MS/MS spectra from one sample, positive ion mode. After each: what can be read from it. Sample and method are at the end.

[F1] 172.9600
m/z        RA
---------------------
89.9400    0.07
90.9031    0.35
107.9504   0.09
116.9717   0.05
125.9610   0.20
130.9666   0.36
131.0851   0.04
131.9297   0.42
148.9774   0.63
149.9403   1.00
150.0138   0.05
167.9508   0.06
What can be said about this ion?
Reads as inorganic or metal-containing ion. It comes off at 5.6 min.

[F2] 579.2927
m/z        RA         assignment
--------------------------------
67.0546    0.13       C5H7+
69.0701    0.05       C5H9+
81.0337    0.04       C5H5O+
81.0700    0.26       C6H9+
83.0857    0.06       C6H11+
95.0855    0.27       C7H11+
98.9842    0.42       H4O4P+
99.0440    0.04       C5H7O2+
109.1010   0.13       C8H13+
119.0857   0.04
121.1010   0.08       C9H13+
123.1167   0.05       C9H15+
133.1010   0.04       C10H13+
147.1167   0.04       C11H15+
149.1322   0.05       C11H17+
155.0102   1.00       C3H8O5P+
163.1483   0.06       C12H19+
238.9662   0.03
245.2259   0.06       C18H29+
263.2363   0.20       C18H31O+
317.0626   0.05       C9H18O10P+
337.2734   0.45       C21H37O3+
What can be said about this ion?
Ion formula probably C27H48O11P+. It comes off at 5.8 min.

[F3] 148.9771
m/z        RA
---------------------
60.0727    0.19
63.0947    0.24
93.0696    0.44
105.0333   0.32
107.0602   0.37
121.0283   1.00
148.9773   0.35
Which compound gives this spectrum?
Unknown. It comes off at 5.6 min.

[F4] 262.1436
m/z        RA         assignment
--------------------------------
64.9777    0.06
84.9599    0.07
164.8142   0.05
216.1019   0.39       C13H14NO2+ (C2H6O lost)
244.1331   1.00       C15H18NO2+ (H2O lost)
262.1424   0.39       C15H20NO3+ (precursor)
Annotation?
[M+H]+ of C15H19NO3; best candidate, uncertain: CCN(CC)c1ccc2c(C)c(CO)c(=O)oc2c1. It comes off at 5.8 min.
Chance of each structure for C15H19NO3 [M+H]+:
  CCN(CC)c1ccc2c(C)c(CO)c(=O)oc2c1: 0.55
  other: 0.45

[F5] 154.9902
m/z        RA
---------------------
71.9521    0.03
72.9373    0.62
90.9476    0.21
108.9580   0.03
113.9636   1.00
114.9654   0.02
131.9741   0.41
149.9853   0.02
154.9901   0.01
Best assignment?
Reads as inorganic or metal-containing ion. It comes off at 6.0 min.

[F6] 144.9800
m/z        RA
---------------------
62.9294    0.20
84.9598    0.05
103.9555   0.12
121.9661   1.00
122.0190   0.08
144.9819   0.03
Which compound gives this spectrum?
Reads as inorganic or metal-containing ion. It comes off at 6.0 min.

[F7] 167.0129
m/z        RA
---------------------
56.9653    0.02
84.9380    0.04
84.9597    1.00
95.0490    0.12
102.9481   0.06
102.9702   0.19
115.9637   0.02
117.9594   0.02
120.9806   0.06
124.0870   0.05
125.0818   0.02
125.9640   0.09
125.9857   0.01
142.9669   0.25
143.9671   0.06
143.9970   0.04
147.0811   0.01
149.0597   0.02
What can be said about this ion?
Reads as inorganic or metal-containing ion. It comes off at 5.6 min.

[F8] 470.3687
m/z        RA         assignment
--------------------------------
57.0703    0.11       C4H9+
71.0859    0.14       C5H11+
85.1012    0.08       C6H13+
89.0597    1.00       C4H9O2+
90.9599    0.06
91.1220    0.07
100.0653   0.06
125.0148   0.06
133.0857   0.46       C6H13O3+
177.1125   0.08       C8H17O4+
196.0162   0.09
453.3471   0.14
459.2364   0.07
What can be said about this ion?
Tentatively CCCCCCCCCOCCOCCOCCOCCOCCOCCOCCO or a related isomer (C23H48O8, [M+NH4]+). It comes off at 5.9 min.
Chance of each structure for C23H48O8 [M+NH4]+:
  CCCCCCCCCOCCOCCOCCOCCOCCOCCOCCO: 0.41
  CCC(C)CCCCCOCCOCCOCCOCCOCCOCCOCCO (in silico): 0.03
  CC(C)CCCCCCOCCOCCOCCOCCOCCOCCOCCO (in silico): 0.03
  other: 0.53

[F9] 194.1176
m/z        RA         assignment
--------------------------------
58.0656    0.18       C3H8N+
58.9043    0.01
64.9777    0.02
71.9520    0.05
92.0352    0.01
98.1068    0.01
107.0489   0.04       C7H7O+ (C4H9NO lost)
111.9681   0.05
112.9665   0.01
112.9784   0.01
129.9788   0.03
130.9659   0.02
130.9892   0.02
135.0440   0.53       C8H7O2+ (C3H9N lost)
148.9770   0.05
174.8175   0.01
194.1173   1.00       C11H16NO2+ (precursor)
Annotation?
The ion is C11H16NO2+. A better scan would help confirm this. It comes off at 5.7 min.
Chance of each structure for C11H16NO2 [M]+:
  (4-carboxyphenyl)methyl-trimethylazanium, C[N+](C)(C)Cc1ccc(C(=O)O)cc1: 0.47
  other: 0.53

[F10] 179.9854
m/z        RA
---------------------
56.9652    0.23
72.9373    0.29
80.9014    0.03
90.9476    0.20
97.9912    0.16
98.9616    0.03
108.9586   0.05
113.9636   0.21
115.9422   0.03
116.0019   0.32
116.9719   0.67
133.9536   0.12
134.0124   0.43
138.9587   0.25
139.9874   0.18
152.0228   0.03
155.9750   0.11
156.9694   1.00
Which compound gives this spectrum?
Reads as iron adduct ion (FeC5H6N3O+). It comes off at 5.9 min.

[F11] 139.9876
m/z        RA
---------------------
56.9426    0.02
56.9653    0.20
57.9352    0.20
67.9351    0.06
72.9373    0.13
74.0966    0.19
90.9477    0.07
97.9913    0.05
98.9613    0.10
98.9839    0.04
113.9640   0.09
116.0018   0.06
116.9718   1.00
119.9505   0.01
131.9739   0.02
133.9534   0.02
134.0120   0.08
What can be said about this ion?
Reads as inorganic or metal-containing ion. It comes off at 5.6 min.

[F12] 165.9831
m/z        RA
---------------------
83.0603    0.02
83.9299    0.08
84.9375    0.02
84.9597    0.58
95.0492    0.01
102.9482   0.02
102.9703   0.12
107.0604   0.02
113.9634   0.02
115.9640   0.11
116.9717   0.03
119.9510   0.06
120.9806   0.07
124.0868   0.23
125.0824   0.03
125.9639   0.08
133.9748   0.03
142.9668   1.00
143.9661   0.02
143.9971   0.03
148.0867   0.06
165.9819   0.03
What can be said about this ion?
Reads as inorganic or metal-containing ion. It comes off at 5.7 min.

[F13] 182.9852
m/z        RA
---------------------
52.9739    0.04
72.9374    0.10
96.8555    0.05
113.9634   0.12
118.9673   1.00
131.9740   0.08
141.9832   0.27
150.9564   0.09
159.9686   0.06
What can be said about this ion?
Reads as inorganic or metal-containing ion. It comes off at 5.6 min.

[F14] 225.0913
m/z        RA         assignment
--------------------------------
105.0334   0.40       C7H5O+
165.0697   0.34       C13H9+ (C2H4O2 lost)
197.0960   1.00       C14H13O+ (CO lost)
225.0916   0.25       C15H13O2+ (precursor)
Which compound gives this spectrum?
[M+H-H2O]+ of C15H14O3; best candidate, uncertain: methyl 2-hydroxy-2,2-diphenylacetate, COC(=O)C(O)(c1ccccc1)c1ccccc1. It comes off at 5.6 min.
Chance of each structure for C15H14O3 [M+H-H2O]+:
  methyl 2-hydroxy-2,2-diphenylacetate, COC(=O)C(O)(c1ccccc1)c1ccccc1: 0.69
  other: 0.31

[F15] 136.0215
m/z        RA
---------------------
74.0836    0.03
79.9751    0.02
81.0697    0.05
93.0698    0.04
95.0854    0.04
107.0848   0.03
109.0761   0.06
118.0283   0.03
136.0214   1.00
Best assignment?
Ion formula probably C7H6NS+. It comes off at 5.9 min.

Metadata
Species: Mus musculus
Instrument: Q Exactive
Preparation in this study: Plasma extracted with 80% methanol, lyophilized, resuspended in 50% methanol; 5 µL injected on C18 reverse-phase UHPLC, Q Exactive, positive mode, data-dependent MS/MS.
Latitude and longitude as deposited: 40.10 N, 107.25 W
Time: day 64
Setting: normal light:dark cycle
Social defeat: yes
Strain: C57BL/6N
Material: blood plasma
Method: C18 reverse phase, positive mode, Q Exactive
Treatment: vehicle (borate-buffered saline)
Title: ONR Primary - plasma
Keywords: GNPS, sleep, metabolomics
Repository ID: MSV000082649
